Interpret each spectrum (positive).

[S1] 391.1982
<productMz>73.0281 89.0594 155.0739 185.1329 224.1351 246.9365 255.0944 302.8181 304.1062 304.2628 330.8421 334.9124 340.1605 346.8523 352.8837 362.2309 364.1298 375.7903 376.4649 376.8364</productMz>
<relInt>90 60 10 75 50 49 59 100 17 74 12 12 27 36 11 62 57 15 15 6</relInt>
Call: Fragments with one fitting formula: 89.0594 C4H9O2+, 73.0281 C3H5O2+. Commonly read as 89.0594 (polyethylene glycol unit), though other structures fit. Formula: undetermined. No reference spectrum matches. It comes off at 0.9 min.

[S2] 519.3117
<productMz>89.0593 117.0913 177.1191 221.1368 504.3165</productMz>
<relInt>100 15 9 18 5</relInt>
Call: Fragments with one fitting formula: 117.0913 C6H13O2+, 89.0593 C4H9O2+. Commonly read as 89.0593 (polyethylene glycol unit), though other structures fit. Formula: undetermined. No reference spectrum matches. It comes off at 1.0 min.

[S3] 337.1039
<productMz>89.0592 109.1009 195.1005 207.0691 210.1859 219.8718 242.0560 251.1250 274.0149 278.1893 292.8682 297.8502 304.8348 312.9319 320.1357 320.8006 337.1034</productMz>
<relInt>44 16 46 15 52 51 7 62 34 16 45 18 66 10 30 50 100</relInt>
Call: Fragments with one fitting formula: 109.1009 C8H13+, 89.0592 C4H9O2+. Commonly read as 89.0592 (polyethylene glycol unit), though other structures fit. Formula: undetermined. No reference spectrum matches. It comes off at 1.0 min.

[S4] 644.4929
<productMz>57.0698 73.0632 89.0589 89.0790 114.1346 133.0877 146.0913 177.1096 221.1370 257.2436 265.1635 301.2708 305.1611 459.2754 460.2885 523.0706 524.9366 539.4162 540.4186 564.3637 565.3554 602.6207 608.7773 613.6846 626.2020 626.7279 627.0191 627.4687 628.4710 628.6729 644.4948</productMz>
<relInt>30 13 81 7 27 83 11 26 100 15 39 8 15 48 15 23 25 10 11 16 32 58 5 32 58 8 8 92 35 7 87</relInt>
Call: Assigned ions: 627.4687 C32H67O11+, 265.1635 C12H25O6+, 221.1370 C10H21O5+, 89.0589 C4H9O2+. Tentative composition C32H70NO11+. It comes off at 1.9 min.

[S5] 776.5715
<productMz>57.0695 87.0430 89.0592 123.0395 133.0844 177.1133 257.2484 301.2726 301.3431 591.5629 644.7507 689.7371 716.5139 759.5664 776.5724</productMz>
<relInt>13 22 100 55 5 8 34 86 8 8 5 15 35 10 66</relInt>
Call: Tentative composition C38H82NO14+. Likely class: Organooxygen compounds. A better scan would help confirm this. It comes off at 2.1 min.

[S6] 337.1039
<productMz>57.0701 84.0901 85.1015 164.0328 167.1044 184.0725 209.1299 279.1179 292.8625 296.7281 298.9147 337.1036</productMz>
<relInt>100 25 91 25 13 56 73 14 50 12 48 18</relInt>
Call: Fragments with one fitting formula: 85.1015 C6H13+, 57.0701 C4H9+. Ranked ion formulas (unconfirmed): C18H18NaO5+, score 0.17. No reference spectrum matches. It comes off at 4.1 min.

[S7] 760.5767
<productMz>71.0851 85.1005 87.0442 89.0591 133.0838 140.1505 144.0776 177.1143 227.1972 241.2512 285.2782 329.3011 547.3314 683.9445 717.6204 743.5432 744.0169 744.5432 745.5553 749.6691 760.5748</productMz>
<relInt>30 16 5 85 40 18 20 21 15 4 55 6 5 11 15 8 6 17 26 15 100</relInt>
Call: Fragments: 744.5432 C37H78NO13+, 285.2782 C18H37O2+, 89.0591 C4H9O2+, 71.0851 C5H11+. Tentative composition C38H82NO13+. It comes off at 4.9 min.

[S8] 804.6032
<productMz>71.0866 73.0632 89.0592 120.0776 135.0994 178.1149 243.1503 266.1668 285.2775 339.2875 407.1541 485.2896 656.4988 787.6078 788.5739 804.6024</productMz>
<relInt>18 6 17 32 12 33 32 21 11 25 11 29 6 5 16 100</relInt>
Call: Tentative composition C40H86NO14+. A better scan would help confirm this. It comes off at 4.9 min.

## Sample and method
Mass spectrometer: 6545 Q-TOF LC/MS
Method: Agilent 6545 Q-TOF LC/MS
Run type: blank
Data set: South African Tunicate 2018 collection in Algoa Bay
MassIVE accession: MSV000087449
